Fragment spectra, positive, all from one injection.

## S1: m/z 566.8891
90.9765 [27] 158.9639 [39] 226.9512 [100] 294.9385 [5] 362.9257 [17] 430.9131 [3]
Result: Reads as inorganic or metal-containing ion. Confidence 0.80. Elutes at 0.6 min.

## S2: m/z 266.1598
57.0334 [14] [C3H5O+] 58.0650 [1] [C3H8N+] 59.0490 [1] 60.0806 [2] [C3H10N+] 73.0281 [12] [C3H5O2+] 75.0438 [4] [C3H7O2+] 101.0595 [3] [C5H9O2+] 103.0388 [19] [C4H7O3+] 104.1068 [4] [C5H14NO+] 129.0545 [1] [C6H9O3+] 147.0652 [2] [C6H11O4+] 175.0600 [2] 177.1149 [1] 248.0914 [1] 248.1126 [1] 248.1272 [1] 248.1646 [1] 266.1600 [100] [C11H24NO6+ precursor]
Result: Best ion formula, uncertain: C11H24NO6+. This spectrum alone may not be enough to confirm it. Confidence 0.69. Elutes at 0.7 min.
Candidates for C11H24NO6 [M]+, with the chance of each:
  C[N+](C)(C)CCOC1OC(CO)C(O)C(O)C1O (0.30)
  C[N+](C)(C)CCOCC1OC(O)C(O)C(O)C1O (0.03)
  something else (0.67)

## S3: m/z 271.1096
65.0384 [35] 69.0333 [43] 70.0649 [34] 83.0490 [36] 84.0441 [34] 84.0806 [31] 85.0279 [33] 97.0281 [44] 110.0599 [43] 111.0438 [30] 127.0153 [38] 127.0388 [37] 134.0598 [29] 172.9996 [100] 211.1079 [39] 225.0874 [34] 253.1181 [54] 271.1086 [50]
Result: Low-mass fragments fit 127.0388 C6H7O3+, 111.0438 C6H7O2+, 110.0599 C6H8NO+, 97.0281 C5H5O2+, 85.0279 C4H5O2+, 84.0806 C5H10N+, 84.0441 C4H6NO+, 83.0490 C5H7O+, 70.0649 C4H8N+, 69.0333 C4H5O+, 65.0384 C5H5+. Often a marker: 84.0806 (lysine or pipecolate immonium), 84.0441 (glutamate or glutamine fragment), 70.0649 (proline immonium); isomers are possible. No confident formula. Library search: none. Elutes at 0.7 min.

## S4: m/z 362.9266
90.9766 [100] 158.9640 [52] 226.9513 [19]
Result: Reads as inorganic or metal-containing ion. Confidence 0.80. Elutes at 0.6 min.

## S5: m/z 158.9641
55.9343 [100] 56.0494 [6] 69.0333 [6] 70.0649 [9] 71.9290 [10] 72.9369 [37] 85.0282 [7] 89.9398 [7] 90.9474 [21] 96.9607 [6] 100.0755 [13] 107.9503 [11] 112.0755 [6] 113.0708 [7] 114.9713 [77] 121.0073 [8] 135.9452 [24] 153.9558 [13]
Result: Likely iron adduct ion: FeC6H3N2+. Confidence 0.95. Elutes at 0.6 min.

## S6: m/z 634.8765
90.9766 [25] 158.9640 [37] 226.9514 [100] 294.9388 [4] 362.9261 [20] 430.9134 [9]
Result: Reads as inorganic or metal-containing ion. Confidence 0.80. Elutes at 0.6 min.

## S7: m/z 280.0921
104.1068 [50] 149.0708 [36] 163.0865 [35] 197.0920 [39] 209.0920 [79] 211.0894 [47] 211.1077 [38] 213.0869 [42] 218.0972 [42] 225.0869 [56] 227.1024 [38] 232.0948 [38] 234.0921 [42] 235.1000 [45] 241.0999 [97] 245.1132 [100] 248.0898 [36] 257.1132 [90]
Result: Composition C8H20NNaO6P+; not identified further. This scan alone may not settle the call. Elutes at 0.6 min.

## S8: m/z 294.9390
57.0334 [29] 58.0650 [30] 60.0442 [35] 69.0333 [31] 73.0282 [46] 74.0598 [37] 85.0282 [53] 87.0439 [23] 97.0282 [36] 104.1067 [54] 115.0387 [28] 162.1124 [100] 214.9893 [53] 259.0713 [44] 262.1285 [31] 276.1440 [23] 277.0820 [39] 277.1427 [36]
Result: Reads as inorganic or metal-containing ion. This scan alone may not settle the call. Confidence 0.78. Elutes at 0.6 min.

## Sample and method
Instrument: Orbitrap Fusion Lumos
Sample: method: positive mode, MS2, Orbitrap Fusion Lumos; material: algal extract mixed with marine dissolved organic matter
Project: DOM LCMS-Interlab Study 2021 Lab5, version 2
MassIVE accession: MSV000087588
